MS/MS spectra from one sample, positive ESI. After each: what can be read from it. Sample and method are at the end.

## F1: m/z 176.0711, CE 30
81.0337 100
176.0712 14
Ion formula C10H10NO2+; adduct and structure open. A better scan would help confirm this. Estimated probability 0.96. tR 4.7 min.
Peak formulas, by exact mass: 81.0337 C5H5O+ (C5H5NO lost); 176.0712 C10H10NO2+ (precursor)

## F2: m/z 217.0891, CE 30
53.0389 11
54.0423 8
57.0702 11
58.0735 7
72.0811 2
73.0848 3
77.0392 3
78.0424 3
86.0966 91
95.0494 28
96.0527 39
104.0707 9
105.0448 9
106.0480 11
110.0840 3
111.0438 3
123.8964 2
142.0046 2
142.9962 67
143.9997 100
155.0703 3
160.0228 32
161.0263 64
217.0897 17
Likely magnesium adduct ion: MgC4H16N3O4Na+. Estimated probability 0.55. tR 4.8 min.

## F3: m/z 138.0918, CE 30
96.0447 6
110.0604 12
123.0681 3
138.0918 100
Likely formula C8H11NO ([M+H]+, ion C8H12NO+). Estimated probability 0.83. tR 4.7 min.
Structure candidates for C8H11NO [M+H]+, most likely first: 0.09 2-Ethyl-3-hydroxy-6-methylpyridine, CCc1nc(C)ccc1O; 0.03 2-propan-2-ylpyridin-3-ol, CC(C)c1ncccc1O; 0.88 none of these
Peak formulas, by exact mass: 96.0447 C5H6NO+ (C3H6 lost); 110.0604 C6H8NO+ (C2H4 lost); 123.0681 C7H9NO+•; 138.0918 C8H12NO+ (precursor)

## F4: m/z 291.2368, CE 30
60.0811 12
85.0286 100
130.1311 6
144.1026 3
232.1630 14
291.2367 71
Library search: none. No formula scored well. Mass differences fit C3H9N to 232.1630. Fragments with one fitting formula: 85.0286 C4H5O2+, 60.0811 C3H10N+. Commonly read as 85.0286 (the acylcarnitine marker), though other structures fit. tR 4.7 min.

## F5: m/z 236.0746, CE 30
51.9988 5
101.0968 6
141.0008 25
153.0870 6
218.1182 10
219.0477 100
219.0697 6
Likely Diphenylsulfone, O=S(=O)(c1ccccc1)c1ccccc1 or a close isomer (C12H10O2S, [M+NH4]+). Estimated probability 0.78. tR 4.7 min.
Structure candidates for C12H10O2S [M+NH4]+, most likely first: 0.39 Diphenylsulfone, O=S(=O)(c1ccccc1)c1ccccc1; 0.61 none of these
Peak formulas, by exact mass: 141.0008 C6H5O2S+ (C6H9N lost); 219.0477 C12H11O2S+ (NH3 lost)

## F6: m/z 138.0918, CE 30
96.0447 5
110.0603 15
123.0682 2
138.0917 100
Likely formula C8H11NO ([M+H]+, ion C8H12NO+). Estimated probability 0.83. tR 4.7 min.
Structure candidates for C8H11NO [M+H]+, most likely first: 0.09 2-Ethyl-3-hydroxy-6-methylpyridine, CCc1nc(C)ccc1O; 0.03 2-propan-2-ylpyridin-3-ol, CC(C)c1ncccc1O; 0.88 none of these
Peak formulas, by exact mass: 96.0447 C5H6NO+ (C3H6 lost); 110.0603 C6H8NO+ (C2H4 lost); 123.0682 C7H9NO+•; 138.0917 C8H12NO+ (precursor)

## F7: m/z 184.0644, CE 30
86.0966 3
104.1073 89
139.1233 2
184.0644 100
Tentatively choline sulfate, C[N+](C)(C)CCOS(=O)(=O)[O-] (C5H13NO4S, [M+H]+). Likely class: Organic sulfuric acids and derivatives. Estimated probability 0.63. tR 4.7 min.
Structure candidates for C5H13NO4S [M+H]+, most likely first: 0.63 choline sulfate, C[N+](C)(C)CCOS(=O)(=O)[O-]; 0.05 CCCNCCOS(=O)(=O)O (in silico); 0.32 none of these
Peak formulas, by exact mass: 104.1073 C5H14NO+ (SO3 lost); 184.0644 C5H14NO4S+ (precursor)

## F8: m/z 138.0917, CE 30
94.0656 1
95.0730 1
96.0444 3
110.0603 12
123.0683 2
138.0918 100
Likely formula C8H11NO ([M+H]+, ion C8H12NO+). Estimated probability 0.83. tR 4.8 min.
Structure candidates for C8H11NO [M+H]+, most likely first: 0.09 2-Ethyl-3-hydroxy-6-methylpyridine, CCc1nc(C)ccc1O; 0.03 2-propan-2-ylpyridin-3-ol, CC(C)c1ncccc1O; 0.88 none of these
Peak formulas, by exact mass: 94.0656 C6H8N+ (C2H4O lost); 96.0444 C5H6NO+ (C3H6 lost); 110.0603 C6H8NO+ (C2H4 lost); 123.0683 C7H9NO+•; 138.0918 C8H12NO+ (precursor)

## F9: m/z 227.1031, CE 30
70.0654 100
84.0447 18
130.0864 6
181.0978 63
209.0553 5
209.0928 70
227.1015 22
[M+H]+ of C10H14N2O4; a weak lead is Cyclo(Pro-Glu), O=C(O)CCC1NC(=O)C2CCCN2C1=O or something close to it. Likely class: Carboxylic acids and derivatives. Estimated probability 0.62. tR 4.8 min.
Structure candidates for C10H14N2O4 [M+H]+, most likely first: 0.62 Cyclo(Pro-Glu), O=C(O)CCC1NC(=O)C2CCCN2C1=O; 0.04 CC(C(=O)O)N1CC(=O)N2CCCC2C1=O; 0.34 none of these
Peak formulas, by exact mass: 70.0654 C4H8N+ (C6H7NO4 lost); 84.0447 C4H6NO+ (C6H9NO3 lost); 130.0864 C6H12NO2+ (C4H3NO2 lost); 181.0978 C9H13N2O2+ (CH2O2 lost); 209.0928 C10H13N2O3+ (H2O lost); 227.1015 C10H15N2O4+ (precursor)

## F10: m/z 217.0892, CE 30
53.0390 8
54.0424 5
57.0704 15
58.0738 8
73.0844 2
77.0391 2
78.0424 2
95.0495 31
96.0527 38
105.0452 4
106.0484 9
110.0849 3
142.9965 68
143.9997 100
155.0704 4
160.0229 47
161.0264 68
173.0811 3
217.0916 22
Likely magnesium adduct ion: MgC4H16N3O4Na+. Estimated probability 0.55. tR 4.7 min.

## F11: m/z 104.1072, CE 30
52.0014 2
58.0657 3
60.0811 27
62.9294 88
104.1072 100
Ion formula C5H14NO+; adduct and structure open. Possibly formed in the source. tR 4.7 min.

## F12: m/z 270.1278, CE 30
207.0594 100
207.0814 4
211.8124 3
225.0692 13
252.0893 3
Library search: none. Candidate ion formulas, none certain: C12H20N3O2S+, score 0.76. Top candidate: [M+H]+ of C12H19N3O2S. Under C12H20N3O2S+: assigned ions: 225.0692 C10H13N2O2S+, 207.0594 C10H11N2OS+. Mass differences fit C2H7N to 225.0692. tR 4.7 min.

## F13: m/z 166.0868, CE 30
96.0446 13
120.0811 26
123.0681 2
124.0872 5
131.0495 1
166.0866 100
Likely formula C9H11NO2 ([M+H]+, ion C9H12NO2+). Estimated probability 0.79. tR 4.8 min.
Structure candidates for C9H11NO2 [M+H]+, most likely first: 0.38 Phenylalanine, NC(Cc1ccccc1)C(=O)O; 0.04 2,3,5,6-tetrahydro-1H-indole-2-carboxylic acid, O=C(O)C1CC2=CCCC=C2N1; 0.58 none of these
Peak formulas, by exact mass: 96.0446 C5H6NO+ (C4H6O lost); 120.0811 C8H10N+ (CH2O2 lost); 166.0866 C9H12NO2+ (precursor)

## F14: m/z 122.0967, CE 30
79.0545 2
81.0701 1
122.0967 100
Ion formula C8H12N+; adduct and structure open. A better scan would help confirm this. Estimated probability 0.98. tR 4.8 min.
Peak formulas, by exact mass: 79.0545 C6H7+ (C2H5N lost); 81.0701 C6H9+ (C2H3N lost); 122.0967 C8H12N+ (precursor)

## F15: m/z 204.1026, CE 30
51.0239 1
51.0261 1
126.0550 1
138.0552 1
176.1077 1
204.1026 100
Ion formula C12H14NO2+; adduct and structure open. A better scan would help confirm this. Estimated probability 0.98. tR 4.9 min.
Peak formulas, by exact mass: 51.0239 C4H3+ (C8H11NO2 lost); 126.0550 C6H8NO2+ (C6H6 lost); 138.0552 C7H8NO2+ (C5H6 lost); 176.1077 C11H14NO+ (CO lost); 204.1026 C12H14NO2+ (precursor)

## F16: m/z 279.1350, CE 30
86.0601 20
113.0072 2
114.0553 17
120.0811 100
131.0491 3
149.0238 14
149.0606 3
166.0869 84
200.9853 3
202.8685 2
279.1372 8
Likely 2-(2-acetamidopropanoylamino)-3-phenylpropanoic acid, CC(=O)NC(C)C(=O)NC(Cc1ccccc1)C(=O)O or a close isomer (C14H18N2O4, [M+H]+). Likely class: Carboxylic acids and derivatives. Estimated probability 0.74. tR 4.8 min.
Structure candidates for C14H18N2O4 [M+H]+, most likely first: 0.74 2-(2-acetamidopropanoylamino)-3-phenylpropanoic acid, CC(=O)NC(C)C(=O)NC(Cc1ccccc1)C(=O)O; 0.26 none of these
Peak formulas, by exact mass: 86.0601 C4H8NO+ (C10H11NO3 lost); 114.0553 C5H8NO2+ (C9H11NO2 lost); 120.0811 C8H10N+ (C6H9NO4 lost); 149.0238 C8H5O3+ (C6H14N2O lost); 166.0869 C9H12NO2+ (C5H7NO2 lost); 279.1372 C14H19N2O4+ (precursor)

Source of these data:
Sample origin: Homo sapiens
Acquired on: Thermo Q Exactive Plus Orbitrap
Time: time point 14
Material: jejunum lumen supernatant
Method: HILIC, positive mode
This injection: factor: Time point 14
Project: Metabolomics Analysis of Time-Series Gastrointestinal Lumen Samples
